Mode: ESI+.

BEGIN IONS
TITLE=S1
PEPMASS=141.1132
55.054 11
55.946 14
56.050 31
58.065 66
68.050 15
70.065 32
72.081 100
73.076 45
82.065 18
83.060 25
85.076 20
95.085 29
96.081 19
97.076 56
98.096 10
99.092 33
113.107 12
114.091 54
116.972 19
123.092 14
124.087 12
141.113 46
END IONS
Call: Likely formula C6H12N4 ([M+H]+, ion C6H13N4+). Observed at 81 s.
Peak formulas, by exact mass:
- 141.113 precursor
- 124.087 C6H10N3+ (NH3 lost)
- 99.092 C5H11N2+ (CH2N2 lost)
- 97.076 C5H9N2+ (CH4N2 lost)
- 85.076 C4H9N2+ (C2H4N2 lost)
- 83.060 C4H7N2+ (C2H6N2 lost)
- 82.065 C5H8N+ (CH5N3 lost)
- 73.076 C3H9N2+ (C3H4N2 lost)
- 72.081 C4H10N+ (C2H3N3 lost)
- 70.065 C4H8N+ (C2H5N3 lost)
- 68.050 C4H6N+ (C2H7N3 lost)
- 58.065 C3H8N+ (C3H5N3 lost)
- 56.050 C3H6N+ (C3H7N3 lost)
- 55.054 C4H7+ (C2H6N4 lost)

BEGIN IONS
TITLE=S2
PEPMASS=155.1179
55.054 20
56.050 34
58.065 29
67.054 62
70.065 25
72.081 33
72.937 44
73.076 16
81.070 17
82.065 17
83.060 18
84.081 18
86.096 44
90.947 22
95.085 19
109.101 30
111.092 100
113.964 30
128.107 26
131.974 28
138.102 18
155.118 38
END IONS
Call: Likely formula C8H14N2O ([M+H]+, ion C8H15N2O+). Observed at 73 s.
Peak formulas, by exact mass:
- 155.118 precursor
- 128.107 C7H14NO+ (HCN lost)
- 111.092 C6H11N2+ (C2H4O lost)
- 95.085 C7H11+ (CH4N2O lost)
- 86.096 C5H12N+ (C3H3NO lost)
- 84.081 C5H10N+ (C3H5NO lost)
- 83.060 C4H7N2+ (C4H8O lost)
- 82.065 C5H8N+ (C3H7NO lost)
- 81.070 C6H9+ (C2H6N2O lost)
- 73.076 C3H9N2+ (C5H6O lost)
- 72.081 C4H10N+ (C4H5NO lost)
- 70.065 C4H8N+ (C4H7NO lost)
- 67.054 C5H7+ (C3H8N2O lost)
- 58.065 C3H8N+ (C5H7NO lost)
- 56.050 C3H6N+ (C5H9NO lost)
- 55.054 C4H7+

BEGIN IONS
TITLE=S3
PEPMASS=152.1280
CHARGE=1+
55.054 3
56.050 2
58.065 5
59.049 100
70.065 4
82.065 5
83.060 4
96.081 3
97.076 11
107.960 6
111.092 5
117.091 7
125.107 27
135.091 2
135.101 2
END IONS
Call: Likely formula C6H14O3 ([M+NH4]+, ion C6H18NO3+). Likely class: Organooxygen compounds. Observed at 72 s.
Peak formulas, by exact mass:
- 117.091 C6H13O2+ (H2O + NH3 lost)
- 59.049 C3H7O+ (C3H11NO2 lost)
Ranked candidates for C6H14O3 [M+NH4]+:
- 1,1'-oxydi-2-propanol, CC(O)COCC(C)O: 6%
- poly(propylene glycol) macromolecule, CC(O)COC(C)CO: 5%
- none of these: 89%

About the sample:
Acquired on: Q Exactive
Run type: blank
Project: BAAT knockout mouse metabolome
MassIVE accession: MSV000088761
